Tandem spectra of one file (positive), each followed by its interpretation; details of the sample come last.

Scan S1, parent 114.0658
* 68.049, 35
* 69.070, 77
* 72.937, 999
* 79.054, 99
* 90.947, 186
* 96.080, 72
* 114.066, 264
Best ion formula, uncertain: C4H8N3O+. tR 6.4 min.

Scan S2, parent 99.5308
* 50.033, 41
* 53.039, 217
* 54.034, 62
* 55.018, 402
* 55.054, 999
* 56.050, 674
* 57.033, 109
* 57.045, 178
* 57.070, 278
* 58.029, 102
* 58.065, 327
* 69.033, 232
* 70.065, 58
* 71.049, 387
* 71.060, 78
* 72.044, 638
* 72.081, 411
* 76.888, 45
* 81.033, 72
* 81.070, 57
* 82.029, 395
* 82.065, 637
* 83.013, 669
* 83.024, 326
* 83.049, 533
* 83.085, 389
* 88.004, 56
No confident formula. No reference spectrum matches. tR 6.4 min.

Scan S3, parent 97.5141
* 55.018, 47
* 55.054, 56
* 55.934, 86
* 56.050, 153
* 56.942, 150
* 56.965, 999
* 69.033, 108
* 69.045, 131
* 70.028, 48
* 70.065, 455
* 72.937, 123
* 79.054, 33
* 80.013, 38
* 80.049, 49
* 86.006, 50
No confident formula. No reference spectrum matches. tR 6.4 min.

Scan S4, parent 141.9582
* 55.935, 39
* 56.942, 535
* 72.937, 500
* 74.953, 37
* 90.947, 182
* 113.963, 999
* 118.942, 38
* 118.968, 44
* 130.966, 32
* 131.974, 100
Likely inorganic or metal-containing ion. tR 6.4 min.

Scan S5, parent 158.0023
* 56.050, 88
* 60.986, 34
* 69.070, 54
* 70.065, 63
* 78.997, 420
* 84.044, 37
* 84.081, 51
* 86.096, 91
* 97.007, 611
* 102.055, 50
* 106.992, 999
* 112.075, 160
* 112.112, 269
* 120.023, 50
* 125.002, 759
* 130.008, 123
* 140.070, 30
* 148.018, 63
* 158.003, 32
Neutral losses: CO to 130.008. No confident formula. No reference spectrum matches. tR 6.4 min.

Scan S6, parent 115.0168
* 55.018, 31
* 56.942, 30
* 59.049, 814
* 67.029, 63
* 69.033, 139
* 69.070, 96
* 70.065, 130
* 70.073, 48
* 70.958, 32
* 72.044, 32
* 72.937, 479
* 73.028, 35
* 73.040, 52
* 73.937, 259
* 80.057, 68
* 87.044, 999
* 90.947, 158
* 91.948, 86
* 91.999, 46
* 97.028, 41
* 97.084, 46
No confident formula. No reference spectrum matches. tR 6.4 min.

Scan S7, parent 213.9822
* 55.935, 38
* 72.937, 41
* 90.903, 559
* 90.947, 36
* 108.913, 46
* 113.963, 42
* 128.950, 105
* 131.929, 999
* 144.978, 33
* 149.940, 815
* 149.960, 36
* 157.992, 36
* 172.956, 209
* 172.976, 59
Likely inorganic or metal-containing ion. tR 6.4 min.

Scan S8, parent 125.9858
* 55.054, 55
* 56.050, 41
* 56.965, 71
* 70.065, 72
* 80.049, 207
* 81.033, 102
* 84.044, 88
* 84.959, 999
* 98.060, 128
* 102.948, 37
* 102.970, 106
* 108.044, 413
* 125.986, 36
Probably not a sample metabolite as such: calcium adduct ion, CaC3H4NO2+. tR 6.4 min.

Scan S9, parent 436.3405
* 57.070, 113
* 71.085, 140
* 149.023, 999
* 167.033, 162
Ion C26H46NO4+, likely [M+NH4]+ of C26H42O4; structure open. Likely class: Benzene and substituted derivatives. tR 6.4 min.
Structure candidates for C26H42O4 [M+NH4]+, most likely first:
Dinonyl phthalate, CCCCCCCCCOC(=O)c1ccccc1C(=O)OCCCCCCCCC (0.11)
Octyl decyl phthalate, CCCCCCCCCCOC(=O)c1ccccc1C(=O)OCCCCCCCC (0.05)
1-O-heptyl 2-O-undecyl benzene-1,2-dicarboxylate, CCCCCCCCCCCOC(=O)c1ccccc1C(=O)OCCCCCCC (0.04)
bis(2-ethylheptyl) benzene-1,2-dicarboxylate, CCCCCC(CC)COC(=O)c1ccccc1C(=O)OCC(CC)CCCCC (0.03)
other (0.77)

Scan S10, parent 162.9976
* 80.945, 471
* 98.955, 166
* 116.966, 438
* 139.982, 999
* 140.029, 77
Likely inorganic or metal-containing ion. tR 6.4 min.

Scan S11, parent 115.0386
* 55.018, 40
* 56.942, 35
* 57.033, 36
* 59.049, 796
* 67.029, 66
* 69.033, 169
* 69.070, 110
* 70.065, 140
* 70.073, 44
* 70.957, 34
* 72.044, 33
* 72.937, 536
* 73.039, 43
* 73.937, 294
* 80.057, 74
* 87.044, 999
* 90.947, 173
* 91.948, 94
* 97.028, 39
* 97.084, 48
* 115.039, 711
Neutral losses: CO to 87.044, CH2O2 to 69.033. Fragments with one fitting formula: 87.044 C4H7O2+, 69.033 C4H5O+, 67.029 C3H3N2+, 59.049 C3H7O+. No confident formula. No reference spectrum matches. tR 6.4 min.

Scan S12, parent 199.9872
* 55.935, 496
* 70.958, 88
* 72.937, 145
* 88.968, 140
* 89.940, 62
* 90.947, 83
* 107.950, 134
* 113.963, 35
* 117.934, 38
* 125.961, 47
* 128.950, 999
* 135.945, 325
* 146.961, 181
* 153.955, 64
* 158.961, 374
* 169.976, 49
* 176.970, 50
Likely inorganic or metal-containing ion. tR 6.4 min.

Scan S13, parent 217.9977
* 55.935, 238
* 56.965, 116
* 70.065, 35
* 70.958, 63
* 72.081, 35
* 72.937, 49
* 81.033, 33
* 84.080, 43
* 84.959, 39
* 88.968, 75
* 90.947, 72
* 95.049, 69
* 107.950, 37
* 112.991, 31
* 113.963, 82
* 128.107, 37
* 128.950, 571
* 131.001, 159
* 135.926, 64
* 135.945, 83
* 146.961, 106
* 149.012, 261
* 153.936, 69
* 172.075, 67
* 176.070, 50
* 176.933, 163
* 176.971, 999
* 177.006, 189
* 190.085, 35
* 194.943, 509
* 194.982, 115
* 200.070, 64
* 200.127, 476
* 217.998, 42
Probably not a sample metabolite as such: iron adduct ion, FeC5H10N2O4+. tR 6.4 min.

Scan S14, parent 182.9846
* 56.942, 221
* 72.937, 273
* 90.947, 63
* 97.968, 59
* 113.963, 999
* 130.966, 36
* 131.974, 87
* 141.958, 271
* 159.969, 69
Likely inorganic or metal-containing ion. tR 6.4 min.

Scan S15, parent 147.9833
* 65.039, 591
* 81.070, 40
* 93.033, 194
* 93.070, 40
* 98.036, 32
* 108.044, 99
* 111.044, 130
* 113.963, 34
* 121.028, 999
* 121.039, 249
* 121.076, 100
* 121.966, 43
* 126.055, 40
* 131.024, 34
Likely inorganic or metal-containing ion. This scan alone may not settle the call. tR 6.4 min.

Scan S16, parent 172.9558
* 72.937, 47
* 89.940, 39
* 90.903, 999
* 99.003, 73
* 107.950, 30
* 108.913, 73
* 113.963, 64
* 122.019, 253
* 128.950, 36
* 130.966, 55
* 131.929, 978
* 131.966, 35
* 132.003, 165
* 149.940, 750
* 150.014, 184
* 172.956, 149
Likely inorganic or metal-containing ion. tR 6.4 min.

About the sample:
Species: Mus musculus
MS platform: Q Exactive
Sample metadata: health: uninfected; stomach position: right; method: C8 reverse phase, positive ESI, Q Exactive Plus, ddMS2; material: stomach tissue; time: 89 days
Study: Mice GIMap Stomach Positive
Repository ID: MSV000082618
